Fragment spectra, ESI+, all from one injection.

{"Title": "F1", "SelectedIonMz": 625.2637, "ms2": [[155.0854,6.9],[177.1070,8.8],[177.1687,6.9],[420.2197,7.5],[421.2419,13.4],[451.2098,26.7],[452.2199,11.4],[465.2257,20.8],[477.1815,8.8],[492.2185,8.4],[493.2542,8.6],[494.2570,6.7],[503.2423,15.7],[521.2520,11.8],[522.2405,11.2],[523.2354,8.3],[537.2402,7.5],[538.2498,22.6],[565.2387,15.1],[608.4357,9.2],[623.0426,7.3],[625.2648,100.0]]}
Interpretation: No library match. No formula scored well. Neutral losses: C2H4O2 to 565.2387. Observed at 571 s.

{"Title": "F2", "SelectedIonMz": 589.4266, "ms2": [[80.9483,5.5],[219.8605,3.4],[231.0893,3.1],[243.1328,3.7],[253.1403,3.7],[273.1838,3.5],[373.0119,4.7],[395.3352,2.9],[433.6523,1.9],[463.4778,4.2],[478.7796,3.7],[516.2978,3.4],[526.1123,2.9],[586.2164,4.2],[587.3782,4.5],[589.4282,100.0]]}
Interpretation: Tentative composition C30H62NaO9+. This ion alone may not settle the call. Observed at 575 s.

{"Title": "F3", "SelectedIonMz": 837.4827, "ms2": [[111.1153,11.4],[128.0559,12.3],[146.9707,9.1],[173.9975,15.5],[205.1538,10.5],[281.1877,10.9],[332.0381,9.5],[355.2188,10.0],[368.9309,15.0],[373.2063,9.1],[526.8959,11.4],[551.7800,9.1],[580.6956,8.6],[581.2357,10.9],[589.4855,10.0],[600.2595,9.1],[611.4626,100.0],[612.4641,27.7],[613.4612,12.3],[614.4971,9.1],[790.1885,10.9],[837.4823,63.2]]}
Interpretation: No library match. No formula scored well. Observed at 718 s.

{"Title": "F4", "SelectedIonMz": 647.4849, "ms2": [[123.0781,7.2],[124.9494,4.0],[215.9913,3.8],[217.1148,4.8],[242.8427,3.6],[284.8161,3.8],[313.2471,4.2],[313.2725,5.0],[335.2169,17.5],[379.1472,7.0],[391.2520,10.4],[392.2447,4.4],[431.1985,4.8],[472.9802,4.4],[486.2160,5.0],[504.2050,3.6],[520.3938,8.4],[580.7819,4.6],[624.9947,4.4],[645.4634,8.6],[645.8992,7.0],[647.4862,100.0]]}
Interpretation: Tentative composition C37H68NaO7+. Observed at 745 s.

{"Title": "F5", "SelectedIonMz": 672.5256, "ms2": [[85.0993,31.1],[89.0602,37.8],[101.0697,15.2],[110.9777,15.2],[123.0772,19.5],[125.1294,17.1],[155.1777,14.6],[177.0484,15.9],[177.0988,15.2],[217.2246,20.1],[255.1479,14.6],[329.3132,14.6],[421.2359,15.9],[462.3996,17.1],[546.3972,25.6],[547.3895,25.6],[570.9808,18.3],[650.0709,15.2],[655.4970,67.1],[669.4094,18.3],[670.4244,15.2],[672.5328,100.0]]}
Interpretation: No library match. No formula scored well. Neutral losses: NH3 to 655.4970. Observed at 569 s.

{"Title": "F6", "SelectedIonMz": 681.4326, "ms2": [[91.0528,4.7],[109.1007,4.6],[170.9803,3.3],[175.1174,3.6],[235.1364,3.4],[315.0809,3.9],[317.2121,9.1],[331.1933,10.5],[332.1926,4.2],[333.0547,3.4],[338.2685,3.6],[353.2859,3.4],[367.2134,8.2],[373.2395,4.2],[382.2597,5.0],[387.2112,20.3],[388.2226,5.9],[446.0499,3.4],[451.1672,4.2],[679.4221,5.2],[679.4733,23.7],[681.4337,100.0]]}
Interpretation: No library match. No formula scored well. Observed at 606 s.

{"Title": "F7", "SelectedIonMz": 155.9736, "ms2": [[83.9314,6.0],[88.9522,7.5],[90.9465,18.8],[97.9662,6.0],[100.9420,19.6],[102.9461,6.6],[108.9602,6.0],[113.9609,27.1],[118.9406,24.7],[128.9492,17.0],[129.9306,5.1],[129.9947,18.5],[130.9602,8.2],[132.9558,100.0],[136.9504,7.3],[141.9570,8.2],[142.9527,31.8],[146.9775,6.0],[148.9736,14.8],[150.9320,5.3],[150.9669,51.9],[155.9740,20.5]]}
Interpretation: Reads as inorganic or metal-containing ion. Observed at 901 s.

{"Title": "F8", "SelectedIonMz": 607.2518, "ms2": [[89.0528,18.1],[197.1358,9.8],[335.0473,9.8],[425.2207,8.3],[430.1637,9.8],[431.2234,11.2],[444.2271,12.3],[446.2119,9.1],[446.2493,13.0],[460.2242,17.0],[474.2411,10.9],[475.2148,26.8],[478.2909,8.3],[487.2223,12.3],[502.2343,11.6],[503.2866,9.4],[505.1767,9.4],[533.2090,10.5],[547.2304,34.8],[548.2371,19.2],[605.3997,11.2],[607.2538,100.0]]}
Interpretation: Tentative composition C32H40NaO10+. A better scan would help confirm this. Observed at 572 s.

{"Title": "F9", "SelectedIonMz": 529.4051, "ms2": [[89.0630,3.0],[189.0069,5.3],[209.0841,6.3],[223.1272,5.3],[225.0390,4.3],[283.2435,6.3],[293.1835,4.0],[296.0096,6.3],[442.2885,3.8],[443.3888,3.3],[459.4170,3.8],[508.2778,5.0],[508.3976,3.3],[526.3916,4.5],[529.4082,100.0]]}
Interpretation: Tentative composition C28H58NaO7+. This ion alone may not settle the call. Observed at 643 s.

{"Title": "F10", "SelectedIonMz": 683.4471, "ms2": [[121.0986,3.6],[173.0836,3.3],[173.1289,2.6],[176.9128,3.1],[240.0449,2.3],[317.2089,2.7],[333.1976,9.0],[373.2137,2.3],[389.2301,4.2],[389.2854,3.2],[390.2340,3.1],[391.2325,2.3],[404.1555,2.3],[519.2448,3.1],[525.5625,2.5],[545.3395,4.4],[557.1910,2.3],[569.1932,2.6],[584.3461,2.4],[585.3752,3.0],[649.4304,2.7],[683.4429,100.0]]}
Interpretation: Tentative composition C39H64NaO8+. A better scan would help confirm this. Observed at 580 s.

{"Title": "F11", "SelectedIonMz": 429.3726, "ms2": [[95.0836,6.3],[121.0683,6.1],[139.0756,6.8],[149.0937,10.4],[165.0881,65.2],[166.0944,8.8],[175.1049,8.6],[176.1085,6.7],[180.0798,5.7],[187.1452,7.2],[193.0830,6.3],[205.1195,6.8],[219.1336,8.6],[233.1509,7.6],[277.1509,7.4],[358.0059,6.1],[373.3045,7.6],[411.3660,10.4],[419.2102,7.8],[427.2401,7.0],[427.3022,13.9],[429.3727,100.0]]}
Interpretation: Ion formula C29H49O2+; adduct and structure open. Observed at 759 s.

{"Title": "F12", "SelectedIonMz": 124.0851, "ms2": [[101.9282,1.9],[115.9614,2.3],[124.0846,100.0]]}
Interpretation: Tentative composition C4H11N3Na+. A better scan would help confirm this. Observed at 715 s.

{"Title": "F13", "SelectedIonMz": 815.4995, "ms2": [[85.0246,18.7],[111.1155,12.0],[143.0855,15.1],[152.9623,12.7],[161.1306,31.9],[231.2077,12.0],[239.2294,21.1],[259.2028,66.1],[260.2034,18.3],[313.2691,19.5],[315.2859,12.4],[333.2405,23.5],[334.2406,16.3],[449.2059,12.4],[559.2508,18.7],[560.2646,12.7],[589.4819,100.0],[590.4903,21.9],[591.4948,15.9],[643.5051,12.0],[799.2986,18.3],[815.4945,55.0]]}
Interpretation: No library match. No formula scored well. Observed at 717 s.

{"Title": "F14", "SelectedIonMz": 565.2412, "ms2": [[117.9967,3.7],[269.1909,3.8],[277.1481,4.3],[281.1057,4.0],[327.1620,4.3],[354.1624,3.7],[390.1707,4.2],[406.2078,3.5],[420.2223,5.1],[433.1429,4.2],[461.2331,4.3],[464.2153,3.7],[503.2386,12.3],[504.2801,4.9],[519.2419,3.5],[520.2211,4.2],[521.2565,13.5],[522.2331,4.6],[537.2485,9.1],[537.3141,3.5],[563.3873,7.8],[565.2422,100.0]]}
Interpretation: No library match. No formula scored well. Neutral losses: HNCO to 522.2331, CH3NO to 520.2211. Observed at 623 s.

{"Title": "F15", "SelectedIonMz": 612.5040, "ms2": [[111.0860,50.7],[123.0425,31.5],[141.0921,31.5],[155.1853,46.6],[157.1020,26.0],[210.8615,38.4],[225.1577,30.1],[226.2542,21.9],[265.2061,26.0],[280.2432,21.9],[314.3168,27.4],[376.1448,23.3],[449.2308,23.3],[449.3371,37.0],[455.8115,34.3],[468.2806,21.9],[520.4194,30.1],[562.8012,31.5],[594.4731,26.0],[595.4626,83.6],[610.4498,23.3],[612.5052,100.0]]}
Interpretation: Tentative composition C32H70NO9+. A better scan would help confirm this. Observed at 637 s.

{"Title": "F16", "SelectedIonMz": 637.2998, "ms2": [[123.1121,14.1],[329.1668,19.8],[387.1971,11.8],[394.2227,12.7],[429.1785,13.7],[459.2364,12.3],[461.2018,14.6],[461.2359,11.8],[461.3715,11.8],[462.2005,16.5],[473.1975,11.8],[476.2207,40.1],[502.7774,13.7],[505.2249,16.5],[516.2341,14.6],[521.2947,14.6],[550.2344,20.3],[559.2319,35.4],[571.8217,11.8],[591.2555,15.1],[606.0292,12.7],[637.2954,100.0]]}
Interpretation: Tentative composition C37H41N4O6+. A better scan would help confirm this. Observed at 621 s.
Possible structures for C37H40N4O6 [M+H]+ (probability): C=Cc1c2[nH]c(c1C)C=C1NC(=C3c4[nH]c(c(C)c4C(=O)C3C(=O)OC)C=c3[nH]c(c(C=O)c3CC)=C2)C(CCC(=O)OCC)C1C (0.15); CCOC(=O)C=Cc1c(C)c2cc3cc(C)c(cc4nc(cc5nc(cc1[nH]2)C(C)=C5CCC(=O)OC)C(CCC(=O)OC)=C4C)[nH]3 (0.08); CCOC(=O)C=Cc1c(C)c2cc3nc(cc4nc(cc5cc(C)c(cc1[nH]2)[nH]5)C(C)=C4CCC(=O)OC)C(CCC(=O)OC)=C3C (0.07); none of these (0.70)
Peak assignments: 637.2954: C37H41N4O6+ (precursor); 591.2555: C35H35N4O5+ loss of C2H6O; 559.2319: C34H31N4O4+ loss of C3H10O2; 550.2344: C33H32N3O5+ loss of C4H9NO; 516.2341: C31H34NO6+; 462.2005: C26H28N3O5+; 459.2364: C27H31N4O3+; 394.2227: C21H32NO6+

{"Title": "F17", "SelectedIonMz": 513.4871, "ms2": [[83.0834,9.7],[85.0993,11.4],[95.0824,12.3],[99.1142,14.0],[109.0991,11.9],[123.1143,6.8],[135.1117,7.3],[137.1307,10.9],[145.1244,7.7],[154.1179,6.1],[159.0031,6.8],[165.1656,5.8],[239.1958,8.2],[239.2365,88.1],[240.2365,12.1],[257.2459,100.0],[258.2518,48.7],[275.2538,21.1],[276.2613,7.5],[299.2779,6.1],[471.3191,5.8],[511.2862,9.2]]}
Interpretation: Tentative composition C32H65O4+. A better scan would help confirm this. Observed at 607 s.
Peak assignments: 257.2459: C16H33O2+; 239.2365: C16H31O+

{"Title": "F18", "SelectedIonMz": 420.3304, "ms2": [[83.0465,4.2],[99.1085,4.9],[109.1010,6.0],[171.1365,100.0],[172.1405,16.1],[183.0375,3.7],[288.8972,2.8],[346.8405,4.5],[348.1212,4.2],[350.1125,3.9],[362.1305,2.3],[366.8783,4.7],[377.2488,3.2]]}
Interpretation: Tentative composition C22H46NO6+. Observed at 588 s.
Peak assignments: 171.1365: C10H19O2+; 109.1010: C8H13+

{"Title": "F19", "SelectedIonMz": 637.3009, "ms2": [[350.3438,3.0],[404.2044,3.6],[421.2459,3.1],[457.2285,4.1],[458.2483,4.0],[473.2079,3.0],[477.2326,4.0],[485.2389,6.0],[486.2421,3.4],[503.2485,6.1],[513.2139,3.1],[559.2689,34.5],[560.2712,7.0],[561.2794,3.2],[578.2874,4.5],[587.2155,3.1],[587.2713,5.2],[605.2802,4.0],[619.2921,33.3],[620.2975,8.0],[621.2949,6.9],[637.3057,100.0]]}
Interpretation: Tentative composition C37H41N4O6+. Observed at 663 s.
Peak assignments: 637.3057: C37H41N4O6+ (precursor); 619.2921: C37H39N4O5+ loss of H2O; 559.2689: C35H35N4O3+ loss of C2H6O3; 503.2485: C30H35N2O5+; 486.2421: C34H32NO2+; 477.2326: C35H29N2+; 458.2483: C33H32NO+; 404.2044: C22H30NO6+

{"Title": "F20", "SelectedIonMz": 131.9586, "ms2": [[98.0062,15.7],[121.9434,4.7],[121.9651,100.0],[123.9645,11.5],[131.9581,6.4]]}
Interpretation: Reads as inorganic or metal-containing ion. A better scan would help confirm this. Observed at 833 s.

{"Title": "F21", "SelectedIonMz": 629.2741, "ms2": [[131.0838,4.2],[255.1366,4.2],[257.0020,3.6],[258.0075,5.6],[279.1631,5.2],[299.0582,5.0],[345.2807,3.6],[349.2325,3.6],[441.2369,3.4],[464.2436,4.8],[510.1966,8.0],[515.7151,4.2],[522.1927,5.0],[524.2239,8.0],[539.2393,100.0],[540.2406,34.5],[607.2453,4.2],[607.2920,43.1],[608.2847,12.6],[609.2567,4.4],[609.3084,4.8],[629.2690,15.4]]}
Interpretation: Tentative composition C36H38N4NaO5+. A better scan would help confirm this. Observed at 618 s.
Peak assignments: 629.2690: C36H38N4NaO5+ (precursor); 464.2436: C28H34NO5+; 279.1631: C10H23N4O5+

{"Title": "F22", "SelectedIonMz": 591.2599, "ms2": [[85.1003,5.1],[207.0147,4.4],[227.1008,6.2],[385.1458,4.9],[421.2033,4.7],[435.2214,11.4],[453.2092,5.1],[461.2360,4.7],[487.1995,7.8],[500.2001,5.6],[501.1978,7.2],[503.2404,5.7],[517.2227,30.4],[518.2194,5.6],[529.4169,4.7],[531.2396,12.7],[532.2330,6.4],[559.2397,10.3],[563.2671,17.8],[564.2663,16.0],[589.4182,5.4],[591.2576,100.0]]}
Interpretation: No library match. No formula scored well. Neutral losses: CO to 563.2671, C2H4O2 to 531.2396. Observed at 640 s.

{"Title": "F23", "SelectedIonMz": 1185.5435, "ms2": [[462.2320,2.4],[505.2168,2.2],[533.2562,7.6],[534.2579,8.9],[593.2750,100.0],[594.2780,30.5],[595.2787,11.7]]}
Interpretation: Tentative composition C70H73N8O10+. Some main peaks are unassigned, so the spectrum may be mixed. Observed at 600 s.

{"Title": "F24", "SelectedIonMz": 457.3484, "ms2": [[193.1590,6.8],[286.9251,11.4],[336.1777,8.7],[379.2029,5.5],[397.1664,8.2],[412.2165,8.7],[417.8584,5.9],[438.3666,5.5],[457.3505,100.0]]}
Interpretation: Tentative composition C24H50NaO6+. This ion alone may not settle the call. Observed at 580 s.

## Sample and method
Source: Citrus sinensis
Mass spectrometer: maXis 4G
Material: leaf
Strain: Valencia orange
Extract: ethanol
Study: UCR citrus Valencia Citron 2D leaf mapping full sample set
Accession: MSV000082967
